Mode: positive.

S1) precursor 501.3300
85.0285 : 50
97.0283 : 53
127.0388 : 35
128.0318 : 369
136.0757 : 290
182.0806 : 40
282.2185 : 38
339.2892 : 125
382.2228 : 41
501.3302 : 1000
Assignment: Low-mass fragments fit 85.0285 C4H5O2+. It comes off at 5.3 min.

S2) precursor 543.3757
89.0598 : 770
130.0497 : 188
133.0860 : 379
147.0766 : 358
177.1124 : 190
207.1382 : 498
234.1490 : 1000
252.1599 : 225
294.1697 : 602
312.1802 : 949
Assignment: Low-mass fragments fit 130.0497 C5H8NO3+, 89.0598 C4H9O2+. Often a marker: 89.0598 (polyethylene glycol unit); isomers are possible. It comes off at 5.5 min.

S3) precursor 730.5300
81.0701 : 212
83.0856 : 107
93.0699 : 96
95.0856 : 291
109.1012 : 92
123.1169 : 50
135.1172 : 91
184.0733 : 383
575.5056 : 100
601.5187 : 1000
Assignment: Low-mass fragments fit 135.1172 C10H15+, 109.1012 C8H13+, 95.0856 C7H11+, 93.0699 C7H9+, 83.0856 C6H11+, 81.0701 C6H9+. It comes off at 5.5 min.

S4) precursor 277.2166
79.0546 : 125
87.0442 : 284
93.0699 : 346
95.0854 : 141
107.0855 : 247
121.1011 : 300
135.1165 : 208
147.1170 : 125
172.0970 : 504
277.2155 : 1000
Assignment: Ion formula C18H29O2+; adduct and structure open. This scan alone may not settle the call. It comes off at 5.6 min.
Fragment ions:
- 79.0546 = C6H7+
- 87.0442 = C4H7O2+
- 93.0699 = C7H9+
- 95.0854 = C7H11+
- 107.0855 = C8H11+
- 121.1011 = C9H13+
- 135.1165 = C10H15+
- 147.1170 = C11H15+
- 277.2155 = C18H29O2+ precursor

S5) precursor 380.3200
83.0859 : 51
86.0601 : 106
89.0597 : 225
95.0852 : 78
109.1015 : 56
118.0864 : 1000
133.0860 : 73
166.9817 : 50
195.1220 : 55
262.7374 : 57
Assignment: Low-mass fragments fit 118.0864 C5H12NO2+, 109.1015 C8H13+, 95.0852 C7H11+, 89.0597 C4H9O2+, 86.0601 C4H8NO+, 83.0859 C6H11+. Often a marker: 89.0597 (polyethylene glycol unit); isomers are possible. It comes off at 5.6 min.

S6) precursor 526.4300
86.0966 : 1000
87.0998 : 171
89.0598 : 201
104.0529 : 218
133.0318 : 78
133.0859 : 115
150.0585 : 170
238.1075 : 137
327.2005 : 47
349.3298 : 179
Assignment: Ion formula C27H60NO8+; adduct and structure open. Likely class: Organooxygen compounds. This scan alone may not settle the call. It comes off at 5.6 min.
Fragment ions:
- 327.2005 = C14H31O8+

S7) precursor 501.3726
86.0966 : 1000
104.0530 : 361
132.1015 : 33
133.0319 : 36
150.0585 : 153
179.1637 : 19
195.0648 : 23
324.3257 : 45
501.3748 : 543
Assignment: Best ion formula, uncertain: C27H53N2O4S+. It comes off at 5.7 min.
Fragment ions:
- 86.0966 = C5H12N+
- 104.0530 = C4H10NS+
- 150.0585 = C5H12NO2S+
- 324.3257 = C21H42NO+
- 501.3748 = C27H53N2O4S+ precursor

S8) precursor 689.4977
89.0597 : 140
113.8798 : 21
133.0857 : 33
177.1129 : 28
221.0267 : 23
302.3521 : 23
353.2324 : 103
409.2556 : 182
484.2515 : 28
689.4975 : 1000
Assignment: Best ion formula, uncertain: C38H72O8P+. What was isolated is the M+2 isotope of that ion. It comes off at 5.8 min.

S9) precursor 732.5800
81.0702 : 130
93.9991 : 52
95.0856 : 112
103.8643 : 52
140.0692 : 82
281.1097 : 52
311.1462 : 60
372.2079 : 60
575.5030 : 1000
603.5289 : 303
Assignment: Low-mass fragments fit 95.0856 C7H11+, 81.0702 C6H9+. It comes off at 5.8 min.

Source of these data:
Organism: Zea mays, Bacillus subtilis
Mass spectrometer: Q-Exactive
Preparation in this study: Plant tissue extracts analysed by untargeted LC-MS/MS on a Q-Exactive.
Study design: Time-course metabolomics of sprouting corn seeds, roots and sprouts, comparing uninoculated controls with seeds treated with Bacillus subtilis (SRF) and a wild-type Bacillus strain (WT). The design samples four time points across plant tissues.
Material: seed
Time: time point T2
Data set: Corn Time Laps II
MassIVE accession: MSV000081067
